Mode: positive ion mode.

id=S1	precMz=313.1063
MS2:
107.0483	22.25% <C7H7O+>
121.0293	8.04% <C7H5O2+>
145.0649	27.81% <C10H9O+>
148.0481	8.37%
149.0576	18.80%
173.0591	14.53% <C11H9O2+>
179.0837	20.83%
182.0698	10.58%
183.1016	23.95%
193.1039	13.75%
195.0806	9.75% <C14H11O+>
197.0928	19.54%
197.1117	10.21%
203.0872	11.63%
207.0794	53.66% <C15H11O+>
210.0683	27.08% <C14H10O2+•>
211.0818	11.45%
221.0940	56.84%
223.0713	9.11%
225.0921	99.56% <C15H13O2+ loss of C3H4O3>
226.0963	15.59%
231.0826	16.42%
234.0644	11.40%
235.0777	8.18%
239.1061	12.65% <C16H15O2+ loss of C2H2O3>
249.0921	100.00% <C17H13O2+ loss of CH2O2 + H2O>
250.0946	22.67%
253.0842	21.89%
259.0798	11.45%
267.1003	91.46% <C17H15O3+ loss of CH2O2>
268.1060	21.79%
271.0974	8.42% <C16H15O4+ loss of C2H2O>
277.0838	45.07%
278.0871	10.67%
295.0952	24.13% <C18H15O4+ loss of H2O>
296.1067	9.89%
Interpretation: Likely formula C18H16O5 ([M+H]+, ion C18H17O5+). Retention 3.7 min.

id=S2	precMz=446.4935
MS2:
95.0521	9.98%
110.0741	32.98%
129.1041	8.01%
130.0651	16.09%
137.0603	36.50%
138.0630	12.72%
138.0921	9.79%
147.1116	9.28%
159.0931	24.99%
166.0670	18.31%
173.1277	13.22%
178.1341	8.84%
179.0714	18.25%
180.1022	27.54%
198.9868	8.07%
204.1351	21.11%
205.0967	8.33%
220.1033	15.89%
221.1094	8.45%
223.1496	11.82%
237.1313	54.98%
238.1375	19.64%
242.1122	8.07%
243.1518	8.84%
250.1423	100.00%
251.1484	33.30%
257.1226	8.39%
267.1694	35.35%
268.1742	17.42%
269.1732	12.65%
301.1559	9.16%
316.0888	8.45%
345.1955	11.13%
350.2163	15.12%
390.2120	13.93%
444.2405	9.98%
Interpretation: By mass alone: 138.0921 C8H12NO+, 130.0651 C9H8N+. Retention 3.7 min.

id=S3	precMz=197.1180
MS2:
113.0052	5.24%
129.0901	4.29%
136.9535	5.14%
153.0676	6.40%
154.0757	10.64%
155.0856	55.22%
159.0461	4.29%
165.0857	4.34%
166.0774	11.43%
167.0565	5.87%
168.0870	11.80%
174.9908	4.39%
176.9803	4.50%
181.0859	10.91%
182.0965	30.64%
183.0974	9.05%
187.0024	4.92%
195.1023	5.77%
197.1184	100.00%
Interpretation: Ion formula probably C11H17O3+. Possibly formed in the source. Retention 3.6 min.

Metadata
Source: Mus musculus
Mass spectrometer: impact
Study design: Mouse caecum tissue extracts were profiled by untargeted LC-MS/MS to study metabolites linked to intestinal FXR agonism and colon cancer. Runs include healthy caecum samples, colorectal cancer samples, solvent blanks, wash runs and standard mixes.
Health: healthy
Method: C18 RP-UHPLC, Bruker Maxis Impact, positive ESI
Material: caecum tissue
Extract: methanol-water (1:1)
Study: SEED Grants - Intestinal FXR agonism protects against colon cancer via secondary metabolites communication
